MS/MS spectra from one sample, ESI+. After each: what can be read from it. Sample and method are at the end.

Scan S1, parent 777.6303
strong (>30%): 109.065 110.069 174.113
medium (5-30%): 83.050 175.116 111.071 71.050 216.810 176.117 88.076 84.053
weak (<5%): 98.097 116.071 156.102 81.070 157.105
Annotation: Fragments with one fitting formula: 174.113 C8H16NO3+, 109.065 C7H9O+, 83.050 C5H7O+. tR 356 s.

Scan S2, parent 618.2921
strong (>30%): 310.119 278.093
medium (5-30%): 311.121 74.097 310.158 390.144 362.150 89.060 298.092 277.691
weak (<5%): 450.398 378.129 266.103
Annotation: Fragments with one fitting formula: 89.060 C4H9O2+, 74.097 C4H12N+. tR 356 s.

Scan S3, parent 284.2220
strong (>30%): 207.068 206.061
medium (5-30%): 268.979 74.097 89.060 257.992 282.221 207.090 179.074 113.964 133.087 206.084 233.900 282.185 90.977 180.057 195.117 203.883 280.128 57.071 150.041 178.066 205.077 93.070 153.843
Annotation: Best ion formula, uncertain: C16H30NO3+. This spectrum alone may not be enough to confirm it. Much of the strong signal is not assigned to this ion. tR 367 s.

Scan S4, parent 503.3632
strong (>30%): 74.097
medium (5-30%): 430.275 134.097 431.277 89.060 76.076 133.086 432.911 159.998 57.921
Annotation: Fragments with one fitting formula: 134.097 C9H12N+, 133.086 C6H13O3+, 89.060 C4H9O2+, 76.076 C3H10NO+. tR 370 s.

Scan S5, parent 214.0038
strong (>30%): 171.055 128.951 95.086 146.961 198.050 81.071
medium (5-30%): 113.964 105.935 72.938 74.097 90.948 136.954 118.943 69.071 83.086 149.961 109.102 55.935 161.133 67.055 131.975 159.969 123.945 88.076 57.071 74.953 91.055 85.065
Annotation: Reads as inorganic or metal-containing ion. tR 392 s.

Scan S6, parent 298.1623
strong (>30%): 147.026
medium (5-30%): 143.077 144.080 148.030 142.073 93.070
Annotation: Candidate ion formulas, none certain: C19H24NS+ 0.81. If right, neutral C19H23NS, [M+H]+. If C19H24NS+: fragments: 147.026 C9H7S+, 144.080 C10H10N+, 93.070 C7H9+. tR 396 s.

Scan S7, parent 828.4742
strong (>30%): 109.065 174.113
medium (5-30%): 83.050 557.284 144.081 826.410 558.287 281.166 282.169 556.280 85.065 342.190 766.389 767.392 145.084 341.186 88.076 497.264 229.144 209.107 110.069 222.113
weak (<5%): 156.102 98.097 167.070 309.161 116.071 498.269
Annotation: [M+H]+ of C42H69NO15, probably josamycin, COC1C(OC(C)=O)CC(=O)OC(C)CC=CC=CC(O)C(C)CC(CC=O)C1OC1OC(C)C(OC2CC(C)(O)C(OC(=O)CC(C)C)C(C)O2)C(N(C)C)C1O. tR 400 s.
Peak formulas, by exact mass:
83.050 C5H7O+
85.065 C5H9O+
88.076 C4H10NO+
98.097 C6H12N+
109.065 C7H9O+
116.071 C5H10NO2+
144.081 C10H10N+
156.102 C8H14NO2+
167.070 C9H11O3+
174.113 C8H16NO3+
222.113 C12H16NO3+
229.144 C12H21O4+
557.284 C27H43NO11+•
Possible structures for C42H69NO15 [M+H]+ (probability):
josamycin, COC1C(OC(C)=O)CC(=O)OC(C)CC=CC=CC(O)C(C)CC(CC=O)C1OC1OC(C)C(OC2CC(C)(O)C(OC(=O)CC(C)C)C(C)O2)C(N(C)C)C1O (74%)
COC1C(OC(C)=O)CC(=O)OC(C)CC(O)C=CC=CC(C)CC(CC=O)C1OC1OC(C)C(OC2CC(C)(O)C(OC(=O)CC(C)C)C(C)O2)C(N(C)C)C1O (5%)
none of these (21%)

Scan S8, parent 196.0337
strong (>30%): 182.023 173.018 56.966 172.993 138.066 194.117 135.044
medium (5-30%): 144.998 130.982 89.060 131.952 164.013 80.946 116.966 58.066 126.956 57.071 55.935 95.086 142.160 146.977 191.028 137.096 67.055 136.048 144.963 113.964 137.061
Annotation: Unknown. tR 405 s.

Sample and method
Acquired on: Q Exactive HF
Preparation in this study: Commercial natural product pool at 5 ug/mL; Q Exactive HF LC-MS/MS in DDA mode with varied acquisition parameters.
Run details: dose: 5 ug/mL; method: DDA, isolation window setting 4; material: commercial natural products pool
Data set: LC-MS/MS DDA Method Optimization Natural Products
Keywords: Natural compounds, Parameters, DDA
MassIVE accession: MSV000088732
